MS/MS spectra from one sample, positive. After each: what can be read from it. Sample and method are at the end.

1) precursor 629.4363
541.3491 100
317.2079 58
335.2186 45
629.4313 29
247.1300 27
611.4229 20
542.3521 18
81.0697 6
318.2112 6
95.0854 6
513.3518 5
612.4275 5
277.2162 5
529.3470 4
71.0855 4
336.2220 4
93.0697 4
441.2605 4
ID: Tentative composition C36H62NaO7+. This ion alone may not settle the call. (p = 0.72). tR 9.0 min.
Peak assignments: 629.4313: C36H62NaO7+ precursor; 541.3491: C31H50NaO6+ (loss of C5H12O); 335.2186: C18H32NaO4+; 317.2079: C18H30NaO3+; 277.2162: C18H29O2+; 247.1300: C13H20NaO3+; 95.0854: C7H11+; 81.0697: C6H9+; 71.0855: C5H11+

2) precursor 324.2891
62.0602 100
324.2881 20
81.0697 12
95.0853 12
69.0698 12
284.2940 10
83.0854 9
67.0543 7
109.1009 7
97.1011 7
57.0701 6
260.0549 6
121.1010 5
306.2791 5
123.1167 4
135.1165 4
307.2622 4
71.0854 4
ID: Tentatively the lipid NAE 18:2 (C20H37NO2, [M+H]+). (p = 0.68). tR 9.0 min.
Peak assignments: 324.2881: C20H38NO2+ precursor; 306.2791: C20H36NO+ (loss of H2O); 135.1165: C10H15+ (loss of C10H23NO2); 123.1167: C9H15+; 121.1010: C9H13+; 109.1009: C8H13+; 97.1011: C7H13+; 95.0853: C7H11+; 83.0854: C6H11+; 81.0697: C6H9+; 69.0698: C5H9+; 67.0543: C5H7+; 62.0602: C2H8NO+; 57.0701: C4H9+

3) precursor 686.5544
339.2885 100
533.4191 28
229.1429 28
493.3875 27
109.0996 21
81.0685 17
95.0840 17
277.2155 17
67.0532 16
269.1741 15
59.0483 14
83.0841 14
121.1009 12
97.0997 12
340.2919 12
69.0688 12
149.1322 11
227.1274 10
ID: Tentative composition C39H76NO8+. tR 9.0 min.
Peak assignments: 339.2885: C21H39O3+; 277.2155: C18H29O2+; 269.1741: C15H25O4+; 229.1429: C12H21O4+; 227.1274: C12H19O4+; 149.1322: C11H17+; 121.1009: C9H13+; 69.0688: C5H9+; 67.0532: C5H7+; 59.0483: C3H7O+

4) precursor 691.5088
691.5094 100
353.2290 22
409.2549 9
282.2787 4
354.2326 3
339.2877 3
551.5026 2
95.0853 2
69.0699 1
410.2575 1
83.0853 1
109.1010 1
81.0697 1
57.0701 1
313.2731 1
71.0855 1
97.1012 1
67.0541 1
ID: Tentative composition C36H71N2O10+. This ion alone may not settle the call. tR 9.0 min.

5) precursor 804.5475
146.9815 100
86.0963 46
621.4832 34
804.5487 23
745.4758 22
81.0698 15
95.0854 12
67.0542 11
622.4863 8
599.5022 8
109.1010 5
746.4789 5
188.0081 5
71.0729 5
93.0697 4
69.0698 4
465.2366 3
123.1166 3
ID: Tentatively the lipid PC 36:4 (C44H80NO8P, [M+Na]+). (p = 0.60). tR 9.0 min.
Peak assignments: 804.5487: C44H80NNaO8P+ precursor; 745.4758: C41H71NaO8P+ (loss of C3H9N); 599.5022: C39H67O4+; 188.0081: C4H8NNaO4P+; 146.9815: C2H5NaO4P+; 109.1010: C8H13+; 95.0854: C7H11+; 93.0697: C7H9+; 86.0963: C5H12N+; 81.0698: C6H9+; 67.0542: C5H7+

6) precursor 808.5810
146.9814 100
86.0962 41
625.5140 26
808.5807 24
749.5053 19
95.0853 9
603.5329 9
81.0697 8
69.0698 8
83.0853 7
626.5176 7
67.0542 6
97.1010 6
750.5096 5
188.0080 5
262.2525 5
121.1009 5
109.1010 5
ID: Ion C44H84NNaO8P+, likely [M+Na]+ of C44H84NO8P; structure open. Likely class: Glycerophospholipids. (p = 0.82). tR 9.0 min.
Peak assignments: 808.5807: C44H84NNaO8P+ precursor; 749.5053: C41H75NaO8P+ (loss of C3H9N); 262.2525: C18H32N+; 188.0080: C4H8NNaO4P+; 146.9814: C2H5NaO4P+; 121.1009: C9H13+; 109.1010: C8H13+; 97.1010: C7H13+; 95.0853: C7H11+; 86.0962: C5H12N+; 83.0853: C6H11+; 81.0697: C6H9+; 69.0698: C5H9+; 67.0542: C5H7+

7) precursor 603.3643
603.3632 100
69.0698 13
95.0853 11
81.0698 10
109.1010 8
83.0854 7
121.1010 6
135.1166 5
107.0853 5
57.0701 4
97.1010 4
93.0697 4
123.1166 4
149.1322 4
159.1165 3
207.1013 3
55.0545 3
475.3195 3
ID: Ion C36H52NaO6+, likely [M+Na]+ of C36H52O6; structure open. (p = 0.74). tR 9.0 min.
Peak assignments: 603.3632: C36H52NaO6+ precursor; 475.3195: C32H43O3+ (loss of C4H9NaO3); 207.1013: C12H15O3+; 159.1165: C12H15+; 149.1322: C11H17+; 135.1166: C10H15+; 123.1166: C9H15+; 121.1010: C9H13+; 109.1010: C8H13+; 107.0853: C8H11+; 97.1010: C7H13+; 95.0853: C7H11+; 93.0697: C7H9+; 83.0854: C6H11+; 81.0698: C6H9+; 69.0698: C5H9+; 57.0701: C4H9+; 55.0545: C4H7+

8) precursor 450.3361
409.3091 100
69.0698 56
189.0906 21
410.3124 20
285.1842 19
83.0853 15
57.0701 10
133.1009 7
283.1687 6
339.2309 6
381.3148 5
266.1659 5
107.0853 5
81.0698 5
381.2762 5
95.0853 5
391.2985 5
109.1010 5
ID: Tentative composition C30H44NO2+. This ion alone may not settle the call. (p = 0.56). tR 9.0 min.
Peak assignments: 409.3091: C28H41O2+ (loss of C2H3N); 391.2985: C28H39O+ (loss of C2H5NO); 381.3148: C27H41O+ (loss of C3H3NO); 339.2309: C23H31O2+ (loss of C7H13N); 285.1842: C19H25O2+ (loss of C11H19N); 283.1687: C19H23O2+ (loss of C11H21N); 189.0906: C12H13O2+; 133.1009: C10H13+; 109.1010: C8H13+; 107.0853: C8H11+; 95.0853: C7H11+; 83.0853: C6H11+; 81.0698: C6H9+; 69.0698: C5H9+; 57.0701: C4H9+

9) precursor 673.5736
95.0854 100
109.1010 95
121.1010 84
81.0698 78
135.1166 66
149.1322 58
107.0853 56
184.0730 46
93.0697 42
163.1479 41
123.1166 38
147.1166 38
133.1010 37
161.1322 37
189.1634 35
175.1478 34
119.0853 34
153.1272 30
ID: Candidate ion formulas, none certain: C43H77O5+, score 0.51. If right, neutral C43H76O5, [M+H]+. Under C43H77O5+: fragment formulas: 189.1634 C14H21+, 175.1478 C13H19+, 163.1479 C12H19+, 161.1322 C12H17+, 153.1272 C10H17O+, 149.1322 C11H17+, 147.1166 C11H15+, 135.1166 C10H15+, 133.1010 C10H13+, 123.1166 C9H15+, 121.1010 C9H13+, 119.0853 C9H11+, 109.1010 C8H13+, 107.0853 C8H11+, 95.0854 C7H11+, 93.0697 C7H9+, 81.0698 C6H9+. tR 9.1 min.

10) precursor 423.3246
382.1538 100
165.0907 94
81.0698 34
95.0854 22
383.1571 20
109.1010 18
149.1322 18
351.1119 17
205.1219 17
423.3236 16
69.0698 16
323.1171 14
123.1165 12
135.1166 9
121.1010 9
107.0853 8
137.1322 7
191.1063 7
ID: Tentative composition C29H43O2+. (p = 0.88). tR 9.1 min.
Peak assignments: 423.3236: C29H43O2+ precursor; 205.1219: C13H17O2+; 191.1063: C12H15O2+; 165.0907: C10H13O2+; 149.1322: C11H17+; 137.1322: C10H17+; 135.1166: C10H15+; 123.1165: C9H15+; 121.1010: C9H13+; 109.1010: C8H13+; 107.0853: C8H11+; 95.0854: C7H11+; 81.0698: C6H9+; 69.0698: C5H9+
Structure candidates, most likely first: Vatiquinone, CC(C)=CCCC(C)=CCCC(C)=CCCC(C)(O)CCC1=C(C)C(=O)C(C)=C(C)C1=O as [M+H-H2O]+ 27%; CC(C)=CCCC(C)=CC=CC(C)=CCCC1(C)CCc2c(C)c(O)c(C)c(C)c2O1 as [M+H]+ 12%; CC(C=CC1C(C)CCCC1(C)C)=CC=CC1(C)CCc2c(C)c(O)c(C)c(C)c2O1 as [M+H]+ 4%; not listed 57%

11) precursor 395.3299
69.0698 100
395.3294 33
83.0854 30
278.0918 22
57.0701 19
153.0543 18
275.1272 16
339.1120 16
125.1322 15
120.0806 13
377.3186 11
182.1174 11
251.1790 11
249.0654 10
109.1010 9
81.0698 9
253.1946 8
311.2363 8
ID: Neutral losses: H2O to 377.3186. Candidate ion formulas, none certain: C28H43O+, score 0.85. Under C28H43O+: fragments: 377.3186 C28H41+, 311.2363 C22H31O+, 253.1946 C19H25+, 251.1790 C19H23+, 125.1322 C9H17+, 109.1010 C8H13+, 83.0854 C6H11+, 81.0698 C6H9+, 69.0698 C5H9+, 57.0701 C4H9+. tR 9.1 min.

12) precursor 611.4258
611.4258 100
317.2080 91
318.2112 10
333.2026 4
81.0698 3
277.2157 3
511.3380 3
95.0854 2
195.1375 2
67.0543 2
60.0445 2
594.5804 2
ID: Tentative composition C36H60NaO6+. This ion alone may not settle the call. (p = 0.75). tR 9.1 min.
Peak assignments: 611.4258: C36H60NaO6+ precursor; 333.2026: C18H30NaO4+; 317.2080: C18H30NaO3+

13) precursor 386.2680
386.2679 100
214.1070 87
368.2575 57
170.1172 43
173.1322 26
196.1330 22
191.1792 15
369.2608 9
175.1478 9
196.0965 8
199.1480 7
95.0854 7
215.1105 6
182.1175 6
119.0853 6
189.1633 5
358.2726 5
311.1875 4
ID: Ion C24H36NO3+, likely [M+H]+ of C24H35NO3; structure open. (p = 0.92). tR 9.1 min.
Peak assignments: 386.2679: C24H36NO3+ precursor; 368.2575: C24H34NO2+ (loss of H2O); 358.2726: C23H36NO2+ (loss of CO); 199.1480: C15H19+ (loss of C9H17NO3); 196.1330: C11H18NO2+ (loss of C13H18O); 196.0965: C10H14NO3+ (loss of C14H22); 191.1792: C14H23+ (loss of C10H13NO3); 189.1633: C14H21+ (loss of C10H15NO3); 182.1175: C10H16NO2+; 175.1478: C13H19+; 173.1322: C13H17+; 170.1172: C9H16NO2+; 119.0853: C9H11+; 95.0854: C7H11+

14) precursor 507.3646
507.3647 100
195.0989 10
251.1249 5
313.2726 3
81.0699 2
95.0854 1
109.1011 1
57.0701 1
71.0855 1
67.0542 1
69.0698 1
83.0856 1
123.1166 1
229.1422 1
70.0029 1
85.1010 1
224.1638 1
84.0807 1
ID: Tentative composition C28H52NaO6+. tR 9.1 min.
Peak assignments: 507.3647: C28H52NaO6+ precursor; 313.2726: C19H37O3+ (loss of C9H15NaO3); 251.1249: C12H20NaO4+; 229.1422: C12H21O4+; 195.0989: C9H16NaO3+; 123.1166: C9H15+; 109.1011: C8H13+; 95.0854: C7H11+; 85.1010: C6H13+; 83.0856: C6H11+; 81.0699: C6H9+; 71.0855: C5H11+; 69.0698: C5H9+; 67.0542: C5H7+; 57.0701: C4H9+

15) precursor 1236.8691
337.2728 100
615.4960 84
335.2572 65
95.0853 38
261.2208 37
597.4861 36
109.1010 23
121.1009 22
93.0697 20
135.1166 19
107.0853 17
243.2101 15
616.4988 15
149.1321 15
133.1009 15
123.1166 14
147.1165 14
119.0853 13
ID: Fragments with one fitting formula: 149.1321 C11H17+, 147.1165 C11H15+, 135.1166 C10H15+, 133.1009 C10H13+, 123.1166 C9H15+, 121.1009 C9H13+, 119.0853 C9H11+, 109.1010 C8H13+, 107.0853 C8H11+, 95.0853 C7H11+, 93.0697 C7H9+. tR 9.1 min.

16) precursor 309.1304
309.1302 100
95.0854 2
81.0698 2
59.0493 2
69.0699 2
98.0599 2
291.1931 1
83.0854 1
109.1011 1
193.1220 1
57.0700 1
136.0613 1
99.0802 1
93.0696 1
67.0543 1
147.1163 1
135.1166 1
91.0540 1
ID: Tentative composition C14H22NaO6+. (p = 0.70). tR 9.1 min.
Peak assignments: 309.1302: C14H22NaO6+ precursor; 193.1220: C12H17O2+ (loss of C2H5NaO4); 147.1163: C11H15+ (loss of C3H7NaO6); 135.1166: C10H15+ (loss of C4H7NaO6); 109.1011: C8H13+; 99.0802: C6H11O+; 95.0854: C7H11+; 93.0696: C7H9+; 91.0540: C7H7+; 83.0854: C6H11+; 81.0698: C6H9+; 69.0699: C5H9+; 67.0543: C5H7+; 59.0493: C3H7O+; 57.0700: C4H9+

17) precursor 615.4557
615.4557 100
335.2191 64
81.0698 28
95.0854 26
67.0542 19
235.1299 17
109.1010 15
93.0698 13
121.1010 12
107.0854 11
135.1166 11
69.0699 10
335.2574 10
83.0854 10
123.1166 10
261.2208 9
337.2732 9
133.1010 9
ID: Tentative composition C36H64NaO6+. A better scan would help confirm this. (p = 0.51). tR 9.1 min.
Peak assignments: 615.4557: C36H64NaO6+ precursor; 337.2732: C21H37O3+; 335.2574: C21H35O3+; 335.2191: C18H32NaO4+; 261.2208: C18H29O+; 235.1299: C12H20NaO3+; 135.1166: C10H15+; 133.1010: C10H13+; 123.1166: C9H15+; 121.1010: C9H13+; 109.1010: C8H13+; 107.0854: C8H11+; 95.0854: C7H11+; 93.0698: C7H9+; 83.0854: C6H11+; 81.0698: C6H9+; 69.0699: C5H9+; 67.0542: C5H7+

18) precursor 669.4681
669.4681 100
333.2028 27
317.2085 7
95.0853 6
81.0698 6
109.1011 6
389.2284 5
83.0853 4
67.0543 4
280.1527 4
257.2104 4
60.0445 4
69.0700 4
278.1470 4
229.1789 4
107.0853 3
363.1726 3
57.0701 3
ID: Fragments with one fitting formula: 109.1011 C8H13+, 107.0853 C8H11+, 95.0853 C7H11+, 83.0853 C6H11+, 81.0698 C6H9+, 69.0700 C5H9+, 67.0543 C5H7+, 60.0445 C2H6NO+, 57.0701 C4H9+. tR 9.2 min.

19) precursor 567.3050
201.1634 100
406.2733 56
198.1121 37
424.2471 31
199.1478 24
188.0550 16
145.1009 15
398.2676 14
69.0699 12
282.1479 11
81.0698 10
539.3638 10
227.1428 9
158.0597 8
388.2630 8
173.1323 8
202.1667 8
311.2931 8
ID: Tentative composition C32H43N2O7+. (p = 0.58). tR 9.2 min.
Peak assignments: 424.2471: C26H34NO4+ (loss of C6H9NO3); 406.2733: C27H36NO2+ (loss of C5H7NO5); 398.2676: C25H36NO3+ (loss of C7H7NO4); 388.2630: C27H34NO+ (loss of C5H9NO6); 282.1479: C18H20NO2+; 227.1428: C16H19O+; 201.1634: C15H21+; 199.1478: C15H19+; 198.1121: C10H16NO3+; 188.0550: C7H10NO5+; 173.1323: C13H17+; 158.0597: C10H8NO+; 145.1009: C11H13+; 81.0698: C6H9+; 69.0699: C5H9+

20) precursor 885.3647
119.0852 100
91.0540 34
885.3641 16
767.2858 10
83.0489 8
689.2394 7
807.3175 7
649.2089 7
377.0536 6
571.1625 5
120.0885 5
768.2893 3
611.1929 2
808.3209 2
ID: Fragments with one fitting formula: 119.0852 C9H11+, 91.0540 C7H7+, 83.0489 C5H7O+. Commonly read as 91.0540 (benzyl or tropylium), though other structures fit. tR 9.2 min.

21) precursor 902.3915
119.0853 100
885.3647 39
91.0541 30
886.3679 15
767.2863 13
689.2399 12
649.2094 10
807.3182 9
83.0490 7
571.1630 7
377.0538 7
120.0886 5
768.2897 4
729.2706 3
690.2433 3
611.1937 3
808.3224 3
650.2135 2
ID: Tentative composition C53H62NO8P2+. (p = 0.58). tR 9.2 min.
Peak assignments: 885.3647: C53H59O8P2+ (loss of NH3); 807.3182: C47H53O8P2+ (loss of C6H9N); 767.2863: C44H49O8P2+ (loss of C9H13N); 649.2094: C35H39O8P2+; 571.1630: C29H33O8P2+; 377.0538: C14H19O8P2+; 119.0853: C9H11+; 91.0541: C7H7+; 83.0490: C5H7O+
Structure candidates for C53H58O8P2 [M+NH4]+, most likely first: CC(C)(c1ccccc1)c1ccc(OP2(=O)OCC3(CO2)COP(=O)(Oc2ccc(C(C)(C)c4ccccc4)cc2C(C)(C)c2ccccc2)OC3)c(C(C)(C)c2ccccc2)c1 46%; not listed 54%

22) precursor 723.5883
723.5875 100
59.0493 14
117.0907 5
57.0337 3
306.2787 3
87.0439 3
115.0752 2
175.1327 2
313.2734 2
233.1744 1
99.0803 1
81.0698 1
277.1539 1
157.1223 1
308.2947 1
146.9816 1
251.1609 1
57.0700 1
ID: Fragments with one fitting formula: 157.1223 C9H17O2+, 117.0907 C6H13O2+, 115.0752 C6H11O2+, 99.0803 C6H11O+, 87.0439 C4H7O2+, 81.0698 C6H9+, 59.0493 C3H7O+, 57.0700 C4H9+, 57.0337 C3H5O+. Candidate ion formulas, none certain: C42H79N2O7+, score 0.30. tR 9.2 min.

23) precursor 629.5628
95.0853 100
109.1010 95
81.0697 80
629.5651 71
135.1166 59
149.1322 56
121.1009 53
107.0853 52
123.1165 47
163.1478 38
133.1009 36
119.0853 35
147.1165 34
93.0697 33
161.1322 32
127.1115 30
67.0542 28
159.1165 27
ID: Fragments with one fitting formula: 163.1478 C12H19+, 161.1322 C12H17+, 159.1165 C12H15+, 149.1322 C11H17+, 147.1165 C11H15+, 135.1166 C10H15+, 133.1009 C10H13+, 127.1115 C8H15O+, 123.1165 C9H15+, 121.1009 C9H13+, 119.0853 C9H11+, 109.1010 C8H13+, 107.0853 C8H11+, 95.0853 C7H11+, 93.0697 C7H9+, 81.0697 C6H9+, 67.0542 C5H7+. Candidate ion formulas, none certain: C45H73O+, score 0.46. tR 9.2 min.

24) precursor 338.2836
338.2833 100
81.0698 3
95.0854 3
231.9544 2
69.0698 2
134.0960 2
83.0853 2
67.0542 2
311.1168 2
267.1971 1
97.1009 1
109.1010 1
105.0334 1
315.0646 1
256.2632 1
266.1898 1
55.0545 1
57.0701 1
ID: Tentative composition C24H36N+. This ion alone may not settle the call. (p = 0.64). tR 9.2 min.
Peak assignments: 338.2833: C24H36N+ precursor; 267.1971: C19H25N+•; 266.1898: C19H24N+ (loss of C5H12); 134.0960: C9H12N+; 109.1010: C8H13+; 97.1009: C7H13+; 95.0854: C7H11+; 83.0853: C6H11+; 81.0698: C6H9+; 69.0698: C5H9+; 67.0542: C5H7+; 57.0701: C4H9+; 55.0545: C4H7+

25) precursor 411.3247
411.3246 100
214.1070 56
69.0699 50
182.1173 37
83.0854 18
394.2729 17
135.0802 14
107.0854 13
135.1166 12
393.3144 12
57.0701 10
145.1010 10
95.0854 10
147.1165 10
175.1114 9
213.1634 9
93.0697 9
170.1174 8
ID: Composition C28H43O2+; not identified further. A better scan would help confirm this. (p = 0.98). tR 9.2 min.
Peak assignments: 411.3246: C28H43O2+ precursor; 393.3144: C28H41O+ (loss of H2O); 213.1634: C16H21+ (loss of C12H22O2); 175.1114: C12H15O+; 147.1165: C11H15+; 145.1010: C11H13+; 135.1166: C10H15+; 135.0802: C9H11O+; 107.0854: C8H11+; 95.0854: C7H11+; 93.0697: C7H9+; 83.0854: C6H11+; 69.0699: C5H9+; 57.0701: C4H9+
Structure candidates for C28H44O3 [M+H-H2O]+, most likely first: Ergosterol peroxide, CC(C)C(C)C=CC(C)C1CCC2C1(C)CCC1C23C=CC2(CC(O)CCC12C)OO3 8%; CC(C)C(C)C=CC(C)C1CCC2C(=CC3OOCC4=C3CC(O)CC4)CCCC21C 4%; not listed 88%

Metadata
Source given for the study: Alternaria
Instrument: Q Exactive
Sample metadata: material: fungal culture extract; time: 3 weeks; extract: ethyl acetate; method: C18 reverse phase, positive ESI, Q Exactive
Title: Chemical and Genetic Fungal Diversity
Repository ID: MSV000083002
